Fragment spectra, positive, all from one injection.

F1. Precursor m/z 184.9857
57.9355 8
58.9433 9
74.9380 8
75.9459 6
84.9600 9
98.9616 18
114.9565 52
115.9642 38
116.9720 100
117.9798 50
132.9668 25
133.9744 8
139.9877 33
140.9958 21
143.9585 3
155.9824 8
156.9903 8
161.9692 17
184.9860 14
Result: Reads as inorganic or metal-containing ion. (p = 0.80). RT = 8.5 min

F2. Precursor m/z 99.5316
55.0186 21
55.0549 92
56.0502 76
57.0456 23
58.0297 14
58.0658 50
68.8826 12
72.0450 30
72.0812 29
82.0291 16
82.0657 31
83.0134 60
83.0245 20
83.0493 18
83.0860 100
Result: No confident match or formula. RT = 8.5 min

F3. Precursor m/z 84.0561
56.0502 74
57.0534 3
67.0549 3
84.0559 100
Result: Ion formula C3H6N3+; adduct and structure open. May be an in-source fragment. RT = 8.4 min

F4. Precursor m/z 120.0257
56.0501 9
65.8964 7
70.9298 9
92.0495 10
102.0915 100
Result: No confident match or formula. RT = 8.5 min

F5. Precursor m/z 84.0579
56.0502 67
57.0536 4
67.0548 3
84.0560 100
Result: Likely formula C3H5N3 ([M+H]+, ion C3H6N3+). RT = 8.5 min

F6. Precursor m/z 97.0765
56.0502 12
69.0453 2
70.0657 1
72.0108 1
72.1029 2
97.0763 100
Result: Best ion formula, uncertain: C5H9N2+. (p = 0.86). RT = 8.5 min.
Peak formulas, by exact mass: 97.0763 precursor | 70.0657 C4H8N+ | 69.0453 C3H5N2+ | 56.0502 C3H6N+

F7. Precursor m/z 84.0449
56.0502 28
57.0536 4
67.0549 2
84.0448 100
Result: Likely formula C4H5NO ([M+H]+, ion C4H6NO+). (p = 0.71). RT = 8.5 min.
Peak formulas, by exact mass: 84.0448 precursor | 56.0502 C3H6N+

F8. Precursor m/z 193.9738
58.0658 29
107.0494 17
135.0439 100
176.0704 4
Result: Unknown. RT = 8.4 min

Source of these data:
Acquired on: Q Exactive Plus
Run type: blank
Method: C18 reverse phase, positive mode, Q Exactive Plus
Project: Universtiy of Oklahoma USA soils 2019
Keywords: soil, citizen science
Accession: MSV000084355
